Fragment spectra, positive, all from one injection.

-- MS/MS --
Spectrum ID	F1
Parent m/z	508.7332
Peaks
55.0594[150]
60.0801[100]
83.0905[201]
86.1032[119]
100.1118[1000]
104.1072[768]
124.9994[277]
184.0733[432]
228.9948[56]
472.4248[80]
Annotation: Fragments with one fitting formula: 104.1072 C5H14NO+, 100.1118 C6H14N+, 60.0801 C3H10N+. Eluted at 117 s.

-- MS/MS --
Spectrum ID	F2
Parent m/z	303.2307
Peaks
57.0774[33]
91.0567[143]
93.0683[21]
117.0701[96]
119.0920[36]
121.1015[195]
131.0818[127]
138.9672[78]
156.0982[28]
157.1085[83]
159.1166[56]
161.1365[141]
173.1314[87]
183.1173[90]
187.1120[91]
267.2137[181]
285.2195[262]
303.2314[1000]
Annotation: Composition C20H31O2+; not identified further. Eluted at 118 s.

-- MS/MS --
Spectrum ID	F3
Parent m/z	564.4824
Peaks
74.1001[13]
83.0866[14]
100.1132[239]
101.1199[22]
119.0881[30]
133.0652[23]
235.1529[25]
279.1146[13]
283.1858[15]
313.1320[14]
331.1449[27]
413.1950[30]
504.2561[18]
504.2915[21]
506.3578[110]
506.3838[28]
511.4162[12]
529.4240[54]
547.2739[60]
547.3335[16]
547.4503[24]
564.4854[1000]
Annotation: Fragments with one fitting formula: 100.1132 C6H14N+, 83.0866 C6H11+. Eluted at 119 s.

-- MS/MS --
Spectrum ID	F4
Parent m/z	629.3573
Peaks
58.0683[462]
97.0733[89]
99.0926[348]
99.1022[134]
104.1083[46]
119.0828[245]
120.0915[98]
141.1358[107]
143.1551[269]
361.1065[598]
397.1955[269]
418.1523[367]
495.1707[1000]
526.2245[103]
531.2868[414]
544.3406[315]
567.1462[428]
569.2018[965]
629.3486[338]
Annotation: Fragments with one fitting formula: 143.1551 C8H19N2+, 99.0926 C5H11N2+. Eluted at 125 s.

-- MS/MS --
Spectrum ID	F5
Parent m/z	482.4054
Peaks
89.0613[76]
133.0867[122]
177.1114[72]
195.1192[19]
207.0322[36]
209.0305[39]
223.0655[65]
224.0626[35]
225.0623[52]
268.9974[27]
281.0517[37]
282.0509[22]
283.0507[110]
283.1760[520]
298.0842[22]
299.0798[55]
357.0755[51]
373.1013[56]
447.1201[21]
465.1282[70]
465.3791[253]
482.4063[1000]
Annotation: Likely formula C25H52O7 ([M+NH4]+, ion C25H56NO7+). A better scan would help confirm this. Confidence 0.87. Eluted at 127 s.
Chance of each structure for C25H52O7 [M+NH4]+: 0.23 CCCCCCCCCCCCCOCCOCCOCCOCCOCCOCCO; 0.04 CCCCCCCCCCCC(C)OCCOCCOCCOCCOCCOCCO (in silico); 0.73 none of these
Assigned peaks: m/z 482.4063 precursor; m/z 465.3791 C25H53O7+ (loss of NH3); m/z 283.1760 C12H27O7+

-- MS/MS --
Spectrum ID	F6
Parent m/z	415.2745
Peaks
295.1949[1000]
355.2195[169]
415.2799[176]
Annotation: Formula candidates: C28H35N2O+ 0.75. If right, neutral C28H34N2O, [M+H]+. Eluted at 132 s.

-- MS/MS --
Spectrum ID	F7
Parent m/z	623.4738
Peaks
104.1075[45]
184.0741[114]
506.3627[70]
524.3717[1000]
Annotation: Formula candidates: C32H68N2O7P+ 0.20. Eluted at 140 s.

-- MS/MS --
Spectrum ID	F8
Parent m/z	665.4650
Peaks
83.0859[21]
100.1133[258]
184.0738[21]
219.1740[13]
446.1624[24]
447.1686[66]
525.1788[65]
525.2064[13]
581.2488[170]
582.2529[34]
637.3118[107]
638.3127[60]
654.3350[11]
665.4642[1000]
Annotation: Fragments with one fitting formula: 100.1133 C6H14N+, 83.0859 C6H11+. Eluted at 151 s.

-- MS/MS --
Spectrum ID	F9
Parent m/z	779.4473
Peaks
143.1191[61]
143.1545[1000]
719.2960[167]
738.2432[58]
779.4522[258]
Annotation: Fragments with one fitting formula: 143.1545 C8H19N2+, 143.1191 C7H15N2O+. Eluted at 159 s.

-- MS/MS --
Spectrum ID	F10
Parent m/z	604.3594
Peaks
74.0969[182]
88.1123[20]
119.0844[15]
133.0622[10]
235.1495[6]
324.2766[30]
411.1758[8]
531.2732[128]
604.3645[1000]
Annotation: Fragments with one fitting formula: 88.1123 C5H14N+, 74.0969 C4H12N+. Formula candidates: C32H50N3O8+ 0.08. Eluted at 165 s.

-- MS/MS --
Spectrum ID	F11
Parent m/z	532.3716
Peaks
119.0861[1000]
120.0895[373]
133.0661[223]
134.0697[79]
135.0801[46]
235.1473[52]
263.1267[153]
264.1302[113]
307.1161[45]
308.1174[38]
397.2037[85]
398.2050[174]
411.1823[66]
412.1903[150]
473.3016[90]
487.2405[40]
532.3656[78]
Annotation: Likely formula C26H56NO6P ([M+Na]+, ion C26H56NNaO6P+). Likely class: Glycerophospholipids. A better scan would help confirm this. Confidence 0.72. Eluted at 169 s.
Assigned peaks: m/z 473.3016 C23H47NaO6P+ (loss of C3H9N); m/z 135.0801 C9H11O+; m/z 133.0661 C9H9O+; m/z 119.0861 C9H11+

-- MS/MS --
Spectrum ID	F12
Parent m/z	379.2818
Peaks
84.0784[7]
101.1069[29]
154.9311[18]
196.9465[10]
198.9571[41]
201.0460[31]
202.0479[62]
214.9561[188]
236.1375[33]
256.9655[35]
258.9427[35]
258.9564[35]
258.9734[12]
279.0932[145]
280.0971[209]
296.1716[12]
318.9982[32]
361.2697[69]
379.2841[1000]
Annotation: Composition C21H40NaO4+; not identified further. This ion alone may not settle the call. Eluted at 175 s.

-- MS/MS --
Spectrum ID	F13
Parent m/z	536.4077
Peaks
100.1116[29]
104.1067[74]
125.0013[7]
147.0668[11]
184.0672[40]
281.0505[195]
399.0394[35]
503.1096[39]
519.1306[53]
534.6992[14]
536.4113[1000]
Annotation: Reads as siloxane background ion. Confidence 0.95. Eluted at 175 s.

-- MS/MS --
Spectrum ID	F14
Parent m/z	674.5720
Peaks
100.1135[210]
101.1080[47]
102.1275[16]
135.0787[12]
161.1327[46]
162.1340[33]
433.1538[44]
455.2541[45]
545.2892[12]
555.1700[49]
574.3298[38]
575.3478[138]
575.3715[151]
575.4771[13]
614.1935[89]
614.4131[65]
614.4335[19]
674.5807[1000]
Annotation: Fragments with one fitting formula: 161.1327 C12H17+, 102.1275 C6H16N+, 101.1080 C5H13N2+. Eluted at 182 s.

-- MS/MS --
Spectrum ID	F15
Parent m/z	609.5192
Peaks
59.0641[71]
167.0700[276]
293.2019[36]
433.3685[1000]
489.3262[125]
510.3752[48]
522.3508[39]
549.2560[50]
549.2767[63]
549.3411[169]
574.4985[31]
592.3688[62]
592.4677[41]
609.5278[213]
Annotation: Best ion formula, uncertain: C36H69N2O5+. A better scan would help confirm this. Confidence 0.64. Eluted at 184 s.
Assigned peaks: m/z 609.5278 precursor; m/z 433.3685 C28H49O3+; m/z 167.0700 C9H11O3+

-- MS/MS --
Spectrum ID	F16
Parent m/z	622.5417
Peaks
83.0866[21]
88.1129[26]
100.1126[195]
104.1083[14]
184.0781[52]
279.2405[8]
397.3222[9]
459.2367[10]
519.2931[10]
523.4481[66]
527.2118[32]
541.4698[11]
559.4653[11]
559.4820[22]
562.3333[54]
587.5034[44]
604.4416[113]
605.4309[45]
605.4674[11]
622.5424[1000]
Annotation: Best ion formula, uncertain: C38H72NO5+. A better scan would help confirm this. Eluted at 199 s.

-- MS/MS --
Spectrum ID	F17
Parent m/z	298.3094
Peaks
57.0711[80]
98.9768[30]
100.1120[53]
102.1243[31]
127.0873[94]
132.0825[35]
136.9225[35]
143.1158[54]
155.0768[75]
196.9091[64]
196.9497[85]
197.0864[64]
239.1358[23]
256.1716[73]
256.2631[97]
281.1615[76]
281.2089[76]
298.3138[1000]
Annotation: Neutral losses: C3H6 to 256.2631. Fragments with one fitting formula: 100.1120 C6H14N+. Eluted at 201 s.

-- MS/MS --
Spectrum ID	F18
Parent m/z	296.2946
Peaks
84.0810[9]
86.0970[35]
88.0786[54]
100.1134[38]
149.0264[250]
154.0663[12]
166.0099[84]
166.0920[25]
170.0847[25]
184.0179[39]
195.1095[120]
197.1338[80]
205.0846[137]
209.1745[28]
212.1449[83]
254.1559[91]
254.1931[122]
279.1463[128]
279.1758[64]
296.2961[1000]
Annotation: Fragments with one fitting formula: 100.1134 C6H14N+, 86.0970 C5H12N+. Eluted at 203 s.

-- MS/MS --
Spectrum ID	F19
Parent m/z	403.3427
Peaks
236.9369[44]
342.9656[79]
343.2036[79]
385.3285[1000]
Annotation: Best ion formula, uncertain: C23H47O5+. A better scan would help confirm this. Eluted at 206 s.

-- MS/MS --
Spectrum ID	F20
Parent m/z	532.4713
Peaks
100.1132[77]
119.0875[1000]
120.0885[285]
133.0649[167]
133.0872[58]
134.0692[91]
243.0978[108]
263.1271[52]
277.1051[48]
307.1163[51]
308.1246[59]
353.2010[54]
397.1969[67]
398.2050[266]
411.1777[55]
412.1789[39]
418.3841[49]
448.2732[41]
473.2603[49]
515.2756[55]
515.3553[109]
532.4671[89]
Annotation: Best ion formula, uncertain: C34H62NO3+. This ion alone may not settle the call. Eluted at 208 s.

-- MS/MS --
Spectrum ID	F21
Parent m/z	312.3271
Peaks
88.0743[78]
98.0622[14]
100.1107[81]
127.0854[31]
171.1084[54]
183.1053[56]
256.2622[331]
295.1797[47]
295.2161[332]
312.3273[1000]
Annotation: Best ion formula, uncertain: C20H42NO+. A better scan would help confirm this. Eluted at 221 s.

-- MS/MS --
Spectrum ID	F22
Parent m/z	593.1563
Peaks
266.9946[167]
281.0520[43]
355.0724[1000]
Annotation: Reads as siloxane background ion. A better scan would help confirm this. Confidence 0.93. Eluted at 231 s.

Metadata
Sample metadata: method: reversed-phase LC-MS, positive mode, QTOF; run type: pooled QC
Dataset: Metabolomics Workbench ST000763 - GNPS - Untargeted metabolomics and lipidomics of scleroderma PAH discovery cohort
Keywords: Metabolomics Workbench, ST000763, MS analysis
